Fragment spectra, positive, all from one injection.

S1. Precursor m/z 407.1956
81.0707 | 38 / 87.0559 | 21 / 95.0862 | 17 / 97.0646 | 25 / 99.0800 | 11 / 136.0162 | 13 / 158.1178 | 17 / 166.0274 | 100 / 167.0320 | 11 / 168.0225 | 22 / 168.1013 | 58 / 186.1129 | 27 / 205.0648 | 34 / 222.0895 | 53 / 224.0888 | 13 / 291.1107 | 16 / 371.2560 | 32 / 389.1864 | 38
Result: Losses from the precursor: H2O to 389.1864. Fragments with one fitting formula: 95.0862 C7H11+, 87.0559 C3H7N2O+, 81.0707 C6H9+. Candidate ion formulas, none certain: C16H31N4O6S+ (87% of fragment height). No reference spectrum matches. It comes off at 6.6 min.

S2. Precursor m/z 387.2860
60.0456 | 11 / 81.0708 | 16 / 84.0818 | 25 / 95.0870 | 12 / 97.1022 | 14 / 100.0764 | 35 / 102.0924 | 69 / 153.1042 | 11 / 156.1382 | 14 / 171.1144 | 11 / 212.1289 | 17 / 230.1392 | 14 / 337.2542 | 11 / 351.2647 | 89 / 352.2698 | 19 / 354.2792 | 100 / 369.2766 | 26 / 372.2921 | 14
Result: Losses from the precursor: H2O to 369.2766, 2 H2O to 351.2647. Likely formula C20H38N2O5 ([M+H]+, ion C20H39N2O5+). It comes off at 6.7 min.

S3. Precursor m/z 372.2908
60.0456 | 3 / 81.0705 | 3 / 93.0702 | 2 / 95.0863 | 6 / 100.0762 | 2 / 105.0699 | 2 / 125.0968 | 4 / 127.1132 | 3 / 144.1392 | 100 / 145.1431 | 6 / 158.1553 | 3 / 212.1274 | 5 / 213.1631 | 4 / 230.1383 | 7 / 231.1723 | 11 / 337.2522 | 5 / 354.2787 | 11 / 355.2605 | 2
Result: Ion formula C24H38NO2+; adduct and structure open. A better scan would help confirm this. It comes off at 6.7 min.

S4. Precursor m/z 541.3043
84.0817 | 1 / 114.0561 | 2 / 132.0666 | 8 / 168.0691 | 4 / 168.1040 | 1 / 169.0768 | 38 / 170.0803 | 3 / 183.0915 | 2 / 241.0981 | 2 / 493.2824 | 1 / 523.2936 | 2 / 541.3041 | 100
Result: Fragments with one fitting formula: 132.0666 C5H10NO3+, 114.0561 C5H8NO2+. Formula: undetermined. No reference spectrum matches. It comes off at 6.7 min.

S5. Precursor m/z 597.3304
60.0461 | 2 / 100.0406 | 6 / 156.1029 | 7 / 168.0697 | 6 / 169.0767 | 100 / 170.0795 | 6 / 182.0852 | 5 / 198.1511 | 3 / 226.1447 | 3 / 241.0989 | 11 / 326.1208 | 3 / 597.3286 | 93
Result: Fragments with one fitting formula: 156.1029 C8H14NO2+, 100.0406 C4H6NO2+. Formula: undetermined. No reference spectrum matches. It comes off at 6.7 min.

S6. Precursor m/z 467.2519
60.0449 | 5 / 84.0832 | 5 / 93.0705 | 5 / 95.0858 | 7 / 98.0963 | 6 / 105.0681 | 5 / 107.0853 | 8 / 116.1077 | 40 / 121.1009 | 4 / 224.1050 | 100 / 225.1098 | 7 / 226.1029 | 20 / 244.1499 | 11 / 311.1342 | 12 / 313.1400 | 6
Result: Fragments with one fitting formula: 116.1077 C6H14NO+, 107.0853 C8H11+, 98.0963 C6H12N+, 95.0858 C7H11+, 93.0705 C7H9+. Formula: undetermined. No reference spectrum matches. It comes off at 6.7 min.

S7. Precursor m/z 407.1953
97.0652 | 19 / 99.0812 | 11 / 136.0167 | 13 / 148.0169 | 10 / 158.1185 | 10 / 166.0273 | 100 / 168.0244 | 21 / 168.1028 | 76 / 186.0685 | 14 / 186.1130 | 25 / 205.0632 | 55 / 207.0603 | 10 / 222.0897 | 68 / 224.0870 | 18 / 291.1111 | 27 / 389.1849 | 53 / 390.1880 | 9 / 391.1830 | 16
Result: Losses from the precursor: H2O to 389.1849. Fragments with one fitting formula: 158.1185 C8H16NO2+, 99.0812 C6H11O+, 97.0652 C6H9O+. Formula: undetermined. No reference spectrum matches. It comes off at 6.7 min.

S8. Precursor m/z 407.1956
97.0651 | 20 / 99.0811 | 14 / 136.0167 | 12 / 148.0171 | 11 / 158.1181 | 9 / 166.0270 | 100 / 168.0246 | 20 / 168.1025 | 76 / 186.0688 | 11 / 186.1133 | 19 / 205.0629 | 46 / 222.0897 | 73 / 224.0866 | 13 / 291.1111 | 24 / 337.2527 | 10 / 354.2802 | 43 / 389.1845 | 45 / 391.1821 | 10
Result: Fragments with one fitting formula: 99.0811 C6H11O+. Formula: undetermined. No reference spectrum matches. It comes off at 6.7 min.

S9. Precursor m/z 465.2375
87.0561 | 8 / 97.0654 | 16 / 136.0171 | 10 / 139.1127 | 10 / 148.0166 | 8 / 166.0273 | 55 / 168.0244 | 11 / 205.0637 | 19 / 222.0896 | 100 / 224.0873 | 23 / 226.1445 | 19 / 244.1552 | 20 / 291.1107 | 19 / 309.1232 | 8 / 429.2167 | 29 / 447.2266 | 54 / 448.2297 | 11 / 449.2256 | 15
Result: Losses from the precursor: H2O to 447.2266, 2 H2O to 429.2167. Fragments with one fitting formula: 139.1127 C9H15O+, 97.0654 C6H9O+, 87.0561 C3H7N2O+. Formula: undetermined. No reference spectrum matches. It comes off at 6.7 min.

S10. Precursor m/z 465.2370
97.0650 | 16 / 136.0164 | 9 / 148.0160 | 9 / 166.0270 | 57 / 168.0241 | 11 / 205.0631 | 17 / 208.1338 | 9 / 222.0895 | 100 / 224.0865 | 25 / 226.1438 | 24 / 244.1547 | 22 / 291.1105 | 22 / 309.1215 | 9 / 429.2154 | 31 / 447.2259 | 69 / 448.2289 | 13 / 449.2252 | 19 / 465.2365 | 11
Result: Formula: undetermined. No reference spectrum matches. It comes off at 6.7 min.

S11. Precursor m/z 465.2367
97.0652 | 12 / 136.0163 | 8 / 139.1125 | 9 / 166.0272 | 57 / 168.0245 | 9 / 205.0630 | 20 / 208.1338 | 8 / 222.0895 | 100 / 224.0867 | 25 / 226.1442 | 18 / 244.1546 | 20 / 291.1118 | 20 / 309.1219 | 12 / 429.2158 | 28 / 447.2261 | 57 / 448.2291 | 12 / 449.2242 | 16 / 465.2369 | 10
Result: Losses from the precursor: H2O to 447.2261, 2 H2O to 429.2158. Fragments with one fitting formula: 139.1125 C9H15O+, 97.0652 C6H9O+. Candidate ion formulas, none certain: C25H34N2NaO5+ (82% of fragment height). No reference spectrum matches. It comes off at 6.8 min.

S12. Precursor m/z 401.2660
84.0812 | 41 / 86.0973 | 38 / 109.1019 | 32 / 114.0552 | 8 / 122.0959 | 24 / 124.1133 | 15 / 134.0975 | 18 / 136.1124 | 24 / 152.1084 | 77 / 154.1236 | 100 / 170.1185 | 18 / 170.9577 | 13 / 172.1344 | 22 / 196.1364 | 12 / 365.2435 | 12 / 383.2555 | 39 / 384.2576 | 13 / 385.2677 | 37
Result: Losses from the precursor: H2O to 383.2555. Likely formula C20H36N2O6 ([M+H]+, ion C20H37N2O6+). It comes off at 6.8 min.
Ranked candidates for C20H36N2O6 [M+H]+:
- CC(C)CCCCC(=O)NC(CO)C(=O)NC(CC(C)C)C(=O)C1(CO)CO1 (42%)
- none of these (58%)

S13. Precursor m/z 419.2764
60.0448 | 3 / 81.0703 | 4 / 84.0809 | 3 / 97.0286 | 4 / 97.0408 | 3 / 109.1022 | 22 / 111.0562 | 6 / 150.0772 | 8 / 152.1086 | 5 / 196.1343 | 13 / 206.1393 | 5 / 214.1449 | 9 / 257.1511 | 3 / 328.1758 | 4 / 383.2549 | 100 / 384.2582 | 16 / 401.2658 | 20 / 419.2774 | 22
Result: Losses from the precursor: H2O to 401.2658, 2 H2O to 383.2549. Assigned ions: 401.2658 C20H37N2O6+, 383.2549 C20H35N2O5+, 196.1343 C11H18NO2+, 109.1022 C8H13+. Likely formula C20H38N2O7 ([M+H]+, ion C20H39N2O7+). It comes off at 6.8 min.

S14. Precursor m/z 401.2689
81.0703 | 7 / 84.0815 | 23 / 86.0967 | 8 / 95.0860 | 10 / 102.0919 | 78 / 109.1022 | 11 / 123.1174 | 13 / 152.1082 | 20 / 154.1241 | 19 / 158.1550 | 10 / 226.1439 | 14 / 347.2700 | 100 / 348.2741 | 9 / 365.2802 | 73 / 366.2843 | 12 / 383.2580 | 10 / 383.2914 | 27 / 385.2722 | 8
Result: Fragments with one fitting formula: 154.1241 C9H16NO+, 152.1082 C9H14NO+, 123.1174 C9H15+, 102.0919 C5H12NO+, 84.0815 C5H10N+. Often a marker: 84.0815 (lysine or pipecolate immonium); isomers are possible. Formula: undetermined. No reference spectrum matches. It comes off at 6.8 min.

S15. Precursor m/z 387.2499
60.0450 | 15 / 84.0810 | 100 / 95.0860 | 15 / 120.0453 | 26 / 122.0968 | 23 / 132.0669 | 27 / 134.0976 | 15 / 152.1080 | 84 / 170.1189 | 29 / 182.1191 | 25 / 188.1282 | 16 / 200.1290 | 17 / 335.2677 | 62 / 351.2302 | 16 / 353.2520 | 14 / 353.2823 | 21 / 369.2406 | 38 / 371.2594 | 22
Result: Losses from the precursor: H2O to 369.2406, 2 H2O to 351.2302. Peaks explained: 369.2406 C19H33N2O5+, 170.1189 C9H16NO2+, 152.1080 C9H14NO+, 132.0669 C5H10NO3+, 120.0453 C7H6NO+, 84.0810 C5H10N+. Likely formula C19H34N2O6 ([M+H]+, ion C19H35N2O6+). It comes off at 6.8 min.
Ranked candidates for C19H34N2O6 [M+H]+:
- C=C(C)CC(NC(=O)C(CO)NC(=O)CCCC(C)C)C(O)C1(CO)CO1 (in silico) (6%)
- CCCCCCC(=O)NC(CO)C(=O)NC(CC(C)C)C(=O)C1(CO)CO1 (5%)
- none of these (89%)

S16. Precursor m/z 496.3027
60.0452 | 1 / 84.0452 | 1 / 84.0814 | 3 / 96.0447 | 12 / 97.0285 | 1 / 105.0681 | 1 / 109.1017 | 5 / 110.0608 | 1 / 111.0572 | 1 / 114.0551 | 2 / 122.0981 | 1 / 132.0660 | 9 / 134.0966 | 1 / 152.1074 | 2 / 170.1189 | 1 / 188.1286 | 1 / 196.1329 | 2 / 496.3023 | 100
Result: Fragments with one fitting formula: 132.0660 C5H10NO3+, 114.0551 C5H8NO2+, 109.1017 C8H13+, 84.0814 C5H10N+, 60.0452 C2H6NO+. Often a marker: 84.0814 (lysine or pipecolate immonium); isomers are possible. Formula: undetermined. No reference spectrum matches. It comes off at 6.9 min.

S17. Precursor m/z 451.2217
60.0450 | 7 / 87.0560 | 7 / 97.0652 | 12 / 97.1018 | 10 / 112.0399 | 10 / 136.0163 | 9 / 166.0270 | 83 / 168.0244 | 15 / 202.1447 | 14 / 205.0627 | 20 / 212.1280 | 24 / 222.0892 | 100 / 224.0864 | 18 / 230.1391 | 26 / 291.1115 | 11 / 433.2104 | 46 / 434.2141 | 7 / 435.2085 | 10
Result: Fragments with one fitting formula: 112.0399 C5H6NO2+, 97.1018 C7H13+, 87.0560 C3H7N2O+, 60.0450 C2H6NO+. Formula: undetermined. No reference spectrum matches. It comes off at 6.9 min.

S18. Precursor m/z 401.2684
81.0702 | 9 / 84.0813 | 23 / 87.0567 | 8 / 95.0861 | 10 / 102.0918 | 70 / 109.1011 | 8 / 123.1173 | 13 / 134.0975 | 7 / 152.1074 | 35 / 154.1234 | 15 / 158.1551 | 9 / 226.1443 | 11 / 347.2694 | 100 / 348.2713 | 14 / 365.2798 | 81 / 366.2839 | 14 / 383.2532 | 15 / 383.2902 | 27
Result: Fragments with one fitting formula: 154.1234 C9H16NO+, 123.1173 C9H15+, 95.0861 C7H11+, 84.0813 C5H10N+, 81.0702 C6H9+. Often a marker: 84.0813 (lysine or pipecolate immonium); isomers are possible. Formula: undetermined. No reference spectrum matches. It comes off at 6.9 min.

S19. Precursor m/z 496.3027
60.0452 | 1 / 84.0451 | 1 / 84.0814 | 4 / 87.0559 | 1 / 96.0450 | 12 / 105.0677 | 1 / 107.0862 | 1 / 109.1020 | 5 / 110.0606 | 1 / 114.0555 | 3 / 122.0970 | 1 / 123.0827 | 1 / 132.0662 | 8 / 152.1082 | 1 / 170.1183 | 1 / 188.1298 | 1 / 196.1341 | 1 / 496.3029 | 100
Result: Fragments with one fitting formula: 132.0662 C5H10NO3+, 114.0555 C5H8NO2+, 109.1020 C8H13+, 96.0450 C5H6NO+, 84.0814 C5H10N+. Often a marker: 84.0814 (lysine or pipecolate immonium); isomers are possible. Candidate ion formulas, none certain: C25H42N3O7+ (90% of fragment height). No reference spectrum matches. It comes off at 6.9 min.

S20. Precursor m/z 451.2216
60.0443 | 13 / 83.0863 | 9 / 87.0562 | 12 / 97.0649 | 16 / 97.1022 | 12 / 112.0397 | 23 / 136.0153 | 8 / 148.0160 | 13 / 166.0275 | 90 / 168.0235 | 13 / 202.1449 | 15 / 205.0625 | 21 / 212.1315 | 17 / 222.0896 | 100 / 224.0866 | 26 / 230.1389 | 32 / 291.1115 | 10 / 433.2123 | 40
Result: Losses from the precursor: H2O to 433.2123. Fragments with one fitting formula: 112.0397 C5H6NO2+, 97.1022 C7H13+, 87.0562 C3H7N2O+, 83.0863 C6H11+, 60.0443 C2H6NO+. Candidate ion formulas, none certain: C26H31N2O5+ (90% of fragment height). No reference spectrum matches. It comes off at 6.9 min.

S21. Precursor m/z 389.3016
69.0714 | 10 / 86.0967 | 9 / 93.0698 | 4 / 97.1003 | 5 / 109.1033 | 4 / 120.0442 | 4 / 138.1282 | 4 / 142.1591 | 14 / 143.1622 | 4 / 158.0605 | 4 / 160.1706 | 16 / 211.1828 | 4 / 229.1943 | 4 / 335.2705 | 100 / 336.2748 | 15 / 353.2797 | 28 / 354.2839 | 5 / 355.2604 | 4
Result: Losses from the precursor: 3 H2O to 335.2705. Likely formula C20H40N2O5 ([M+H]+, ion C20H41N2O5+). It comes off at 6.9 min.

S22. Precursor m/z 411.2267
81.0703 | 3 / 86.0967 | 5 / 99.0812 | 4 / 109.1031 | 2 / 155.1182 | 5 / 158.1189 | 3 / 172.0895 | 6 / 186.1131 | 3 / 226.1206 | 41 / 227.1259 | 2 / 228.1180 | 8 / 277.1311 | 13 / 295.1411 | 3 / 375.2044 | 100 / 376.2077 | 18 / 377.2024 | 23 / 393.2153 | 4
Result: Likely formula C19H36N2O5 ([M+K]+, ion C19H36KN2O5+). Another ion of the same compound would help confirm this. It comes off at 6.9 min.

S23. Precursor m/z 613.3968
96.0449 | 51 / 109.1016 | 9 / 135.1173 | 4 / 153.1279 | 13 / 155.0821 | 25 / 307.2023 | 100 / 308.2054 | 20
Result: Ion formula probably C34H53N4O6+. It comes off at 6.9 min.

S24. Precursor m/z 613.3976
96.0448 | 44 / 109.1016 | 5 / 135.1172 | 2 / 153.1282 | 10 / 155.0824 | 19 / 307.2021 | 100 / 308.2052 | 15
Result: Main product ions: 307.2021 C17H27N2O3+, 155.0824 C7H11N2O2+, 153.1282 C10H17O+, 96.0448 C5H6NO+. Ion formula probably C34H53N4O6+. It comes off at 7.0 min.

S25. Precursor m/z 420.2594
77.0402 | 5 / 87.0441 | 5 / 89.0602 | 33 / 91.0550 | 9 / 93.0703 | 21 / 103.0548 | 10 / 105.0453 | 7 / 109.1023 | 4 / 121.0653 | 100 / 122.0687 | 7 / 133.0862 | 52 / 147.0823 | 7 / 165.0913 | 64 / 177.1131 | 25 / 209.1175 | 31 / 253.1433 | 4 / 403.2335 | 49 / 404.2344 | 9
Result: Losses from the precursor: NH3 to 403.2335. [M+NH4]+ of C20H34O8, probably OCCOCCOCCOCCOCCOCCOCCOc1ccccc1. It comes off at 7.0 min.
Ranked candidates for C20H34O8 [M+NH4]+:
- OCCOCCOCCOCCOCCOCCOCCOc1ccccc1 (77%)
- none of these (23%)

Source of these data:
Sample origin: Streptomyces sp. BRA-346
Mass spectrometer: ESI-qQTOF Impact II
Sample metadata: dose: 100 ug/ml; treatment: ampicillin; medium: A1 medium
Project: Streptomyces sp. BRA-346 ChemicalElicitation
